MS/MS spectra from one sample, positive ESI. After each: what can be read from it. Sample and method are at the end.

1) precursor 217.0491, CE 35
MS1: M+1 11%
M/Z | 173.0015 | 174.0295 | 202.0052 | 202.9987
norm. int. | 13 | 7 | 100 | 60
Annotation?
Ion formula C12H9O4+; adduct and structure open. This scan alone may not settle the call. Some main peaks are unassigned, so the spectrum may be mixed. Eluted at 4291 s.

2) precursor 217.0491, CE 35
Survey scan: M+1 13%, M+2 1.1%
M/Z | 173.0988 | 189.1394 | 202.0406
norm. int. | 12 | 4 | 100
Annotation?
Ion formula C12H9O4+; adduct and structure open. This scan alone may not settle the call. Some main peaks are unassigned, so the spectrum may be mixed. Eluted at 4288 s.

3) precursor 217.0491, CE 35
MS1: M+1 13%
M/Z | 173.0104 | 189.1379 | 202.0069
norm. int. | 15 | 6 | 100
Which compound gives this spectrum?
Ion formula C12H9O4+; adduct and structure open. This scan alone may not settle the call. Some main peaks are unassigned, so the spectrum may be mixed. Eluted at 4289 s.

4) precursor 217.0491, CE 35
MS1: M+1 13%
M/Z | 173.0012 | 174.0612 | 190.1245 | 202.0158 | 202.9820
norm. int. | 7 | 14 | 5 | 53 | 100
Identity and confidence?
Ion formula C12H9O4+; adduct and structure open. This scan alone may not settle the call. Some main peaks are unassigned, so the spectrum may be mixed. Eluted at 4289 s.

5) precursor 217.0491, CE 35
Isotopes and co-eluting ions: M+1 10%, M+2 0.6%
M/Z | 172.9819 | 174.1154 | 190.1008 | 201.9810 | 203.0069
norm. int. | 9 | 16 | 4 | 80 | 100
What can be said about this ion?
Ion formula C12H9O4+; adduct and structure open. This scan alone may not settle the call. Some main peaks are unassigned, so the spectrum may be mixed. Eluted at 4292 s.

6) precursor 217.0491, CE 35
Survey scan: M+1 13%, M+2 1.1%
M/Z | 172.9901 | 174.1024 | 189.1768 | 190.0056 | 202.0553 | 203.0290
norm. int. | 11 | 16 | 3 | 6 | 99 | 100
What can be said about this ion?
Ion formula C12H9O4+; adduct and structure open. This scan alone may not settle the call. Some main peaks are unassigned, so the spectrum may be mixed. Eluted at 4288 s.

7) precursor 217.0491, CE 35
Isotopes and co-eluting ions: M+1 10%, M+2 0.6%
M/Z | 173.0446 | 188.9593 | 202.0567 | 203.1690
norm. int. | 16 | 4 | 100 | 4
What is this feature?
Ion formula C12H9O4+; adduct and structure open. This scan alone may not settle the call. Some main peaks are unassigned, so the spectrum may be mixed. Eluted at 4292 s.

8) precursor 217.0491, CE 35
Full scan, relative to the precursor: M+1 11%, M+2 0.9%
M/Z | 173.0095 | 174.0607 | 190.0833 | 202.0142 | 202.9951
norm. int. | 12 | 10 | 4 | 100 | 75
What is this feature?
Ion formula C12H9O4+; adduct and structure open. This scan alone may not settle the call. Some main peaks are unassigned, so the spectrum may be mixed. Eluted at 4287 s.

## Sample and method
Listed for the study as a whole: Petroselinum crispum, blank sample
Mass spectrometer: LTQ-FT (Thermo Fisher Scientific)
This injection: treatment: cultivation shelf grown, 15N labeled; cultivar: Paramount; organism: Petroselinum crispum; tissue: shoot
Data set: LC-MS analysis of parsley
